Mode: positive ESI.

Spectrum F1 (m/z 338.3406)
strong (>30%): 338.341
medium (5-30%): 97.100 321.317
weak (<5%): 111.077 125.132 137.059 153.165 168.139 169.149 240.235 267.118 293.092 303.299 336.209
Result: Likely formula C22H43NO ([M+H]+, ion C22H44NO+). Retention time: 505 s.

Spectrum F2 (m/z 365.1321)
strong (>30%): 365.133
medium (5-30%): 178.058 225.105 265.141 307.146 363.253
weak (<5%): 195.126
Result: Tentative composition C20H22NaO5+. This scan alone may not settle the call. Retention time: 491 s.

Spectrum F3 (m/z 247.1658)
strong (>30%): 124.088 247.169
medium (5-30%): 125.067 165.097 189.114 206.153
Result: The ion at 124.088 would be the monomer if this is a proton-bound dimer. Formula: undetermined. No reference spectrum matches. Retention time: 480 s.

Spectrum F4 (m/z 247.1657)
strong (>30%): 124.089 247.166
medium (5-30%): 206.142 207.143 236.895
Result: Ion formula C12H19N6+; adduct and structure open. This scan alone may not settle the call. Retention time: 486 s.

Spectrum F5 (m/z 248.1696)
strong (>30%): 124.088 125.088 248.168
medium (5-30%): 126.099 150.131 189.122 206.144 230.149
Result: Tentative composition C12H19N6+. The selected precursor is its M+1 isotope peak. Retention time: 488 s.

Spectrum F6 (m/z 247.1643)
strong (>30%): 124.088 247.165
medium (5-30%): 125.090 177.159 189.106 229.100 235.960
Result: Ion formula C12H19N6+; adduct and structure open. This scan alone may not settle the call. Retention time: 500 s.
Annotated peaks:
- 124.088 C6H10N3+ (C6H9N3 lost)
- 247.165 C12H19N6+ (precursor)

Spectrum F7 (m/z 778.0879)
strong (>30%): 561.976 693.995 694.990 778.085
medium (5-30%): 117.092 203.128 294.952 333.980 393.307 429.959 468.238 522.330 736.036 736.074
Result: Neutral losses: C2H2O to 736.074. Low-mass fragments fit 117.092 C6H13O2+. Formula: undetermined. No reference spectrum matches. Retention time: 502 s.

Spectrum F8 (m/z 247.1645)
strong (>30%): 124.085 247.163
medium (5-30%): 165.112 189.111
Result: Tentative composition C11H23N2O4+. Retention time: 496 s.

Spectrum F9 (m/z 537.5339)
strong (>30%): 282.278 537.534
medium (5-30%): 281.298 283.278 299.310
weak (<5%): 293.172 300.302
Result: Tentatively N-[2-(hexadecanoylamino)ethyl]hexadecanamide, CCCCCCCCCCCCCCCC(=O)NCCNC(=O)CCCCCCCCCCCCCCC or a related isomer (C34H68N2O2, [M+H]+). Class: Fatty Acyls. This scan alone may not settle the call. Retention time: 497 s.
Chance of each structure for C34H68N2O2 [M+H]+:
- N-[2-(hexadecanoylamino)ethyl]hexadecanamide, CCCCCCCCCCCCCCCC(=O)NCCNC(=O)CCCCCCCCCCCCCCC (63%)
- other (37%)
Annotated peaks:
- 282.278 C18H36NO+
- 537.534 C34H69N2O2+ (precursor)

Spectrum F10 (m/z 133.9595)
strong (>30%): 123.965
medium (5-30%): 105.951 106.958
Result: Reads as inorganic or metal-containing ion. This scan alone may not settle the call. Retention time: 487 s.

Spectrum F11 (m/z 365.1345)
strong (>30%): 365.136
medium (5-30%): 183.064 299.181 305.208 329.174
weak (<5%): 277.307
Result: Tentative composition C20H22NaO5+. This scan alone may not settle the call. Retention time: 489 s.

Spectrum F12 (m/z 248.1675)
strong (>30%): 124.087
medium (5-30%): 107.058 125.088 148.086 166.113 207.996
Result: Likely formula C12H18N6 ([M+H]+, ion C12H19N6+). The selected precursor is its M+1 isotope peak. Retention time: 483 s.

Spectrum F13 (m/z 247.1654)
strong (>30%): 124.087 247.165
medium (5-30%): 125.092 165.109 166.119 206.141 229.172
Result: Ion formula C12H19N6+; adduct and structure open. This scan alone may not settle the call. Retention time: 497 s.
Annotated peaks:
- 124.087 C6H10N3+ (C6H9N3 lost)
- 206.141 C10H16N5+ (C2H3N lost)
- 247.165 C12H19N6+ (precursor)

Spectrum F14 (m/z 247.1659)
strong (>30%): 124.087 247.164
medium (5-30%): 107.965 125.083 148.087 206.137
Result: Ion formula C12H19N6+; adduct and structure open. This scan alone may not settle the call. Retention time: 502 s.
Annotated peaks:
- 124.087 C6H10N3+ (C6H9N3 lost)
- 125.083 C5H9N4+ (C7H10N2 lost)
- 148.087 C8H10N3+ (C4H9N3 lost)
- 247.164 C12H19N6+ (precursor)

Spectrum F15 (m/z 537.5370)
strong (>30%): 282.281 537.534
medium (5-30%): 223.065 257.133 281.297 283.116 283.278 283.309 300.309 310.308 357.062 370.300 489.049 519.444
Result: Tentatively N-[2-(hexadecanoylamino)ethyl]hexadecanamide, CCCCCCCCCCCCCCCC(=O)NCCNC(=O)CCCCCCCCCCCCCCC or a related isomer (C34H68N2O2, [M+H]+). Class: Fatty Acyls. This scan alone may not settle the call. Retention time: 496 s.
Chance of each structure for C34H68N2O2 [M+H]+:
- N-[2-(hexadecanoylamino)ethyl]hexadecanamide, CCCCCCCCCCCCCCCC(=O)NCCNC(=O)CCCCCCCCCCCCCCC (63%)
- other (37%)
Annotated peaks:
- 282.281 C18H36NO+
- 283.309 C18H39N2+
- 310.308 C20H40NO+
- 537.534 C34H69N2O2+ (precursor)

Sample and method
Acquired on: maXis
Preparation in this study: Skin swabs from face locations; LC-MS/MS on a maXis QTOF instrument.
Run details: run type: pooled QC
Dataset: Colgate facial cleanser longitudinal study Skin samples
